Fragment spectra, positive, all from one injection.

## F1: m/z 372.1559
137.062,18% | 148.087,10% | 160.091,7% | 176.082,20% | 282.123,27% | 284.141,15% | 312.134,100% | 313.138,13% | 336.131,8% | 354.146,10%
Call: Likely formula C19H21N3O5 ([M+H]+, ion C19H22N3O5+). Eluted at 2.7 min.

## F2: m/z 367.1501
130.065,30% C9H8N+ indolylmethyl (quinolinium) | 132.081,15% C9H10N+ | 144.081,43% C10H10N+ | 146.060,80% C9H8NO+ | 156.081,30% C11H10N+ | 188.071,100% C11H10NO2+ | 218.066,17% C8H12NO6+ | 229.098,26% C13H13N2O2+ | 276.123,17% C15H18NO4+ (C2H5NO3 lost) | 332.114,21% C17H18NO6+ (H2O + NH3 lost)
Call: [M+H]+ of C17H22N2O7, probably 1-beta-D-Glucopyranosyl-L-tryptophan, NC(Cc1cn(C2OC(CO)C(O)C(O)C2O)c2ccccc12)C(=O)O. Class: Nucleoside and nucleotide analogues. (p = 0.71). Eluted at 0.9 min.
Possible structures for C17H22N2O7 [M+H]+ (probability): 1-beta-D-Glucopyranosyl-L-tryptophan, NC(Cc1cn(C2OC(CO)C(O)C(O)C2O)c2ccccc12)C(=O)O (0.71); Tryptophan 2-C-mannoside, NC(Cc1c(C2OC(CO)C(O)C(O)C2O)[nH]c2ccccc12)C(=O)O (0.09); none of these (0.20)

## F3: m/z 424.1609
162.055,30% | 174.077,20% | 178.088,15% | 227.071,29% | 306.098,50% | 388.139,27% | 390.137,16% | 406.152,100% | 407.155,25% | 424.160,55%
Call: Mass differences fit H2O to 406.152, 2 H2O to 388.139. Eluted at 0.5 min.

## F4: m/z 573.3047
98.984,3% | 155.010,12% C3H8O5P+ | 173.020,3% | 239.237,3% | 261.037,3% | 313.274,100% C19H37O3+ | 314.277,22% | 315.280,3% | 335.074,2% | 393.241,2%
Call: Likely the lipid LPI 16:0 (C25H49O12P, [M+H]+). (p = 0.90). Eluted at 6.8 min.

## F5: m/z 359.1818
134.097,100% C9H12N+ | 135.098,9% | 150.090,9% | 161.108,11% C10H13N2+ | 162.092,17% C10H12NO+ | 216.125,12% | 257.129,10% C15H17N2O2+ | 287.142,9% | 305.151,33% C16H21N2O4+ (3 H2O lost) | 323.160,51%
Call: Likely formula C16H26N2O7 ([M+H]+, ion C16H27N2O7+). (p = 0.82). Eluted at 0.6 min.
Possible structures for C16H26N2O7 [M+H]+ (probability): O=Cc1ccc(CO)n1CCCCNCC(=O)C(O)C(O)C(O)CO (in silico) (0.15); none of these (0.85)

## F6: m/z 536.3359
86.098,2% | 104.108,21% C5H14NO+ | 105.111,3% | 124.998,2% | 184.073,100% C5H15NO4P+ | 185.078,8% | 518.324,23% C26H49NO7P+ (H2O lost) | 519.324,4%
Call: Likely formula C26H50NO8P ([M+H]+, ion C26H51NO8P+). Class: Glycerophospholipids. (p = 0.80). Eluted at 5.8 min.

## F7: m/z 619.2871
283.019,100% C6H13NaO9P+ | 284.022,6% | 337.274,60% C21H37O3+ | 338.277,16% | 475.993,4% | 477.987,5% | 540.006,21% | 541.003,4% | 558.015,7% | 619.287,21% C27H49NaO12P+ (precursor)
Call: Likely the lipid LPI 18:2 (C27H49O12P, [M+Na]+). (p = 0.77). Eluted at 6.5 min.

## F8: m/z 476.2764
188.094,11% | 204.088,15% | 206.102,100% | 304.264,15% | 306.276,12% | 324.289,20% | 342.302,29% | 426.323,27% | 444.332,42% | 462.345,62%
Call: No confident match or formula. Eluted at 6.3 min.

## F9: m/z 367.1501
130.064,22% | 132.080,19% | 144.079,34% | 146.061,67% C9H8NO+ | 156.082,30% C11H10N+ | 183.092,17% C12H11N2+ | 188.071,100% C11H10NO2+ | 203.054,18% | 229.097,25% C13H13N2O2+ | 332.109,19%
Call: Tentatively 1-beta-D-Glucopyranosyl-L-tryptophan, NC(Cc1cn(C2OC(CO)C(O)C(O)C2O)c2ccccc12)C(=O)O or a related isomer (C17H22N2O7, [M+H]+). A better scan would help confirm this. (p = 0.65). Eluted at 0.8 min.

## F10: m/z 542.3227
86.098,9% | 146.982,100% C2H5NaO4P+ | 184.073,12% | 240.099,10% | 337.274,83% C21H37O3+ | 338.279,20% | 359.256,7% C21H36NaO3+ | 483.248,71% C23H41NaO7P+ (C3H9N lost) | 484.252,17% | 542.322,24% C26H50NNaO7P+ (precursor)
Call: Likely formula C26H50NO7P ([M+Na]+, ion C26H50NNaO7P+). Class: Glycerophospholipids. (p = 1.00). Eluted at 6.7 min.

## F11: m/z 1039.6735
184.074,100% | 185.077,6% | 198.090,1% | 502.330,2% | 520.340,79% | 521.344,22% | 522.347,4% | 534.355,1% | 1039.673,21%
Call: Tentative composition C52H101N2O14P2+. Eluted at 6.7 min.

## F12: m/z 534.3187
104.107,19% C5H14NO+ | 125.000,3% | 184.074,100% C5H15NO4P+ | 185.078,5% | 520.341,5% | 534.320,16% C26H49NO8P+ (precursor)
Call: Tentatively the lipid PC 18:2 (C26H48NO8P, [M+H]+). (p = 0.58). Eluted at 5.9 min.

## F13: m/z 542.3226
86.098,7% C5H12N+ | 104.108,6% C5H14NO+ | 146.982,100% C2H5NaO4P+ | 240.099,11% | 337.274,77% C21H37O3+ | 338.278,19% | 359.256,8% C21H36NaO3+ | 483.249,72% C23H41NaO7P+ (C3H9N lost) | 484.252,20% | 542.323,34%
Call: Likely formula C26H50NO7P ([M+Na]+, ion C26H50NNaO7P+). Class: Glycerophospholipids. (p = 0.99). Eluted at 6.7 min.

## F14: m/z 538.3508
104.108,26% C5H14NO+ | 125.000,5% C2H6O4P+ | 184.074,100% C5H15NO4P+ | 185.080,7% | 186.081,2% | 258.107,3% | 520.342,6% C26H51NO7P+ (H2O lost) | 538.351,34% C26H53NO8P+ (precursor)
Call: Likely the lipid LPC 18:1;O (C26H52NO8P, [M+H]+). (p = 0.89). Eluted at 5.9 min.

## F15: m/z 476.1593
105.070,5% C8H9+ | 133.064,26% C9H9O+ | 134.071,4% | 143.059,4% | 146.028,5% | 161.060,100% C10H9O2+ | 162.064,13% | 193.086,35% C11H13O3+ | 248.062,5% C5H14NO10+ | 266.070,3%
Call: Tentative composition C20H30NO10S+. (p = 0.69). Eluted at 3.2 min.

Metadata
Source given for the study: food metagenome
MS platform: maXis
Material: food
Method: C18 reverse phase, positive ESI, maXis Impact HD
Extract: ethanol-water
Title: GFOP - Food - Plate1-26;28
Tags: Food, Global FoodOmics, GFOP, Beverage
Repository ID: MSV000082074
